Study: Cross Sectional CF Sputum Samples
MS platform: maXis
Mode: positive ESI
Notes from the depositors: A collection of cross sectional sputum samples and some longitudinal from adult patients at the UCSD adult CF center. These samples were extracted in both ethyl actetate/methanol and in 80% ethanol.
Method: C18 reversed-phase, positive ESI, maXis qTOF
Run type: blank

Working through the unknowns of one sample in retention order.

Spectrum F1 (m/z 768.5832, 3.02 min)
146.9823 (18) | 162.0623 (6) | 184.0726 (100) | 185.0773 (8) | 193.9885 (6) | 195.0016 (16) | 575.5155 (16) | 576.5023 (7) | 599.4947 (7) | 606.5436 (6) "C38H72NO4+ loss of C6H11O3P" | 631.5494 (7) | 709.5475 (6) | 711.5185 (16) "C40H74NO7P+•" | 765.4664 (6)
-> A weak lead: PC O-36:4, C44H82NO7P, [M+H]+. A better scan would help confirm this. Estimated probability 0.62.

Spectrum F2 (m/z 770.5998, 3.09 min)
124.9929 (6) | 164.0075 (6) | 184.0724 (100) | 185.0710 (10) | 195.0030 (14) | 459.2467 (6) | 515.7667 (5) | 563.4993 (5) "C36H67O4+" | 586.5032 (5) | 627.5200 (6) | 628.5228 (5) | 709.5258 (6) | 725.5154 (6) | 768.5480 (7)
-> A weak lead: PC O-36:3, C44H84NO7P, [M+H]+. Estimated probability 0.57.

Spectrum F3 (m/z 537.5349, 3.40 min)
47.9358 (9) | 107.9654 (8) | 162.9903 (8) | 176.0663 (11) | 181.0845 (9) | 190.9169 (9) | 242.8459 (15) | 281.2933 (39) "C18H37N2+" | 282.2780 (100) "C18H36NO+" | 283.2826 (39) | 299.3022 (38) | 494.5246 (12) | 517.3398 (9) | 534.5539 (8)
-> Ion formula probably C34H69N2O2+. Likely class: Fatty Acyls. Estimated probability 0.81.
Structure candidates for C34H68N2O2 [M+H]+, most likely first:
N-[2-(hexadecanoylamino)ethyl]hexadecanamide, CCCCCCCCCCCCCCCC(=O)NCCNC(=O)CCCCCCCCCCCCCCC 0.29
2-hexyl-N-[2-(2-hexyldecanoylamino)ethyl]decanamide, CCCCCCCCC(CCCCCC)C(=O)NCCNC(=O)C(CCCCCC)CCCCCCCC 0.04
other 0.67

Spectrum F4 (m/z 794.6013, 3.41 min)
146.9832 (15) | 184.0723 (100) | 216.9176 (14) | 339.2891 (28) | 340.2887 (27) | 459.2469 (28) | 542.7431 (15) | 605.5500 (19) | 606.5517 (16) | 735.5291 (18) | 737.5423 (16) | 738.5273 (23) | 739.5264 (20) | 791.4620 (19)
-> Ion formula probably C46H85NO7P+. A better scan would help confirm this.

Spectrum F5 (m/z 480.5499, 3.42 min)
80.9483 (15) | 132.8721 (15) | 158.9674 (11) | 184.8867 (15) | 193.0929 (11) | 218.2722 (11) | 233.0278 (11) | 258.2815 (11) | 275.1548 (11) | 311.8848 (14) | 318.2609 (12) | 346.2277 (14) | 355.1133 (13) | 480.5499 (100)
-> Ion formula probably C33H70N+. Some main peaks are unassigned, so the spectrum may be mixed.

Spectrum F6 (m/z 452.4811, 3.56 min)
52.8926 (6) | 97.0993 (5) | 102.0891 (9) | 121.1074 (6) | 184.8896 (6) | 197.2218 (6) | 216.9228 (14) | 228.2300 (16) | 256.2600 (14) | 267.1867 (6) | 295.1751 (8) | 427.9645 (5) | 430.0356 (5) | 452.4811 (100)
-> Ion formula probably C30H62NO+.
